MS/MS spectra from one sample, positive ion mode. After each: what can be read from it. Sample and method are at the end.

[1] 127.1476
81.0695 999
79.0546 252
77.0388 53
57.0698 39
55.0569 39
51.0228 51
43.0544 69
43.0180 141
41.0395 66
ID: Composition C9H19+; not identified further. Much of the strong signal is not assigned to this ion. Elutes at 37.3 min.

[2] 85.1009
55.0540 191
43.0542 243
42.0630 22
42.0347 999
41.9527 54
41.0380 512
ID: Composition C6H13+; not identified further. Much of the strong signal is not assigned to this ion. Elutes at 37.4 min.

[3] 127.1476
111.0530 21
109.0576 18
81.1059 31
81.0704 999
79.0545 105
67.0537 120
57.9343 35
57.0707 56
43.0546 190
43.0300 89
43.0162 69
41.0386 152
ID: Composition C9H19+; not identified further. Much of the strong signal is not assigned to this ion. Elutes at 39.2 min.

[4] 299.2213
232.1944 15
219.0972 136
200.9961 29
155.1195 39
155.0721 999
127.0763 211 C7H11O2+
109.1323 11
109.0638 390 C7H9O+
97.0951 259
85.1005 140 C6H13+
81.0671 370
71.0862 645 C5H11+
57.0695 384 C4H9+
ID: Best ion formula, uncertain: C17H31O4+. This spectrum alone may not be enough to confirm it. Elutes at 37.9 min.

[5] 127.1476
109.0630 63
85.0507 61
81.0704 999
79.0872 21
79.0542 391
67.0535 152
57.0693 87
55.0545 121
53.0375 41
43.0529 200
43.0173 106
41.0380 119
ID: Composition C9H19+; not identified further. Much of the strong signal is not assigned to this ion. Elutes at 38.7 min.

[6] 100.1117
100.1103 28
72.0802 139 C4H10N+
70.0640 408
58.9937 47
58.9621 800
44.0503 999 C2H6N+
41.0384 578 C3H5+
ID: Likely formula C6H13N ([M+H]+, ion C6H14N+). Elutes at 37.2 min.

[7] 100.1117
100.1128 999 C6H14N+ precursor
72.1069 22
72.0810 183 C4H10N+
68.0477 84
55.0544 622 C4H7+
44.0497 825 C2H6N+
42.0344 290 C2H4N+
ID: Likely formula C6H13N ([M+H]+, ion C6H14N+). Elutes at 39.0 min.

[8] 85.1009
68.0352 33
58.0651 210
58.0557 111
44.0489 54
43.0546 999 C3H7+
43.0295 145
42.0594 28
42.0351 650
41.0382 279 C3H5+
ID: Composition C6H13+; not identified further. A better scan would help confirm this. Elutes at 39.7 min.

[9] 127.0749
85.9361 50
85.0469 37
81.0703 999 C6H9+
79.0555 55
76.0304 27
68.0641 13
57.9363 77
57.0305 30
55.0556 20
53.0415 85
43.0558 391
43.0190 136 C2H3O+
42.0351 64
41.0390 15
ID: Best ion formula, uncertain: C7H11O2+. This spectrum alone may not be enough to confirm it. Elutes at 37.6 min.

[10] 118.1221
118.1214 93 C6H16NO+ precursor
100.1102 98
86.0965 53 C5H12N+
74.0977 55
72.0809 215 C4H10N+
59.0733 719
58.0654 999 C3H8N+
45.0336 37
44.0498 313 C2H6N+
43.0545 20
ID: [M+H]+ of C6H15NO, probably N,N-Diethylethanolamine, CCN(CC)CCO. Elutes at 39.4 min.
Chance of each structure for C6H15NO [M+H]+: 0.80 N,N-Diethylethanolamine, CCN(CC)CCO | 0.20 none of these

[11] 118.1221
118.1223 142 C6H16NO+ precursor
100.1130 204 C6H14N+
86.0968 50 C5H12N+
74.0981 59
74.0533 31
72.0812 207 C4H10N+
59.0738 734
58.0662 999 C3H8N+
45.0342 174 C2H5O+
44.0507 311
ID: [M+H]+ of C6H15NO, probably N,N-Diethylethanolamine, CCN(CC)CCO. Class: Organonitrogen compounds. Elutes at 38.8 min.
Chance of each structure for C6H15NO [M+H]+: 0.80 N,N-Diethylethanolamine, CCN(CC)CCO | 0.20 none of these

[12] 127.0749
99.0698 44
81.1054 32
81.0699 999 C6H9+
79.0545 100 C6H7+
67.0520 138
65.0362 35
57.9341 32
53.0400 104
43.0542 49 C3H7+
43.0183 183 C2H3O+
ID: Likely formula C7H10O2 ([M+H]+, ion C7H11O2+). Elutes at 38.3 min.

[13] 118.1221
100.1126 104 C6H14N+
87.0442 18
86.0966 56 C5H12N+
74.0958 131 C4H12N+
72.0811 313 C4H10N+
62.9276 11
59.0735 919
58.0656 999 C3H8N+
56.0499 27
46.0655 72 C2H8N+
45.0339 153 C2H5O+
44.0500 201 C2H6N+
ID: [M+H]+ of C6H15NO, probably N,N-Diethylethanolamine, CCN(CC)CCO. Elutes at 38.3 min.
Chance of each structure for C6H15NO [M+H]+: 0.80 N,N-Diethylethanolamine, CCN(CC)CCO | 0.20 none of these

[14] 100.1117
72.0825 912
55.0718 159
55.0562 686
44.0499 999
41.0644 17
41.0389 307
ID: Best ion formula, uncertain: C6H14N+. A better scan would help confirm this. Much of the strong signal is not assigned to this ion. Elutes at 37.8 min.

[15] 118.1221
100.1125 208 C6H14N+
100.0189 24
86.0971 204 C5H12N+
74.0970 96 C4H12N+
72.0803 284 C4H10N+
62.9272 11
59.0730 999
58.0654 821 C3H8N+
45.0343 117 C2H5O+
44.0739 23
44.0502 482 C2H6N+
ID: [M+H]+ of C6H15NO, probably N,N-Diethylethanolamine, CCN(CC)CCO. Class: Organonitrogen compounds. Elutes at 37.8 min.
Chance of each structure for C6H15NO [M+H]+: 0.80 N,N-Diethylethanolamine, CCN(CC)CCO | 0.20 none of these

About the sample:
Organism or sample type: Homo sapiens
MS platform: 6545 Q-TOF LC/MS
This injection: blank injection
Dataset: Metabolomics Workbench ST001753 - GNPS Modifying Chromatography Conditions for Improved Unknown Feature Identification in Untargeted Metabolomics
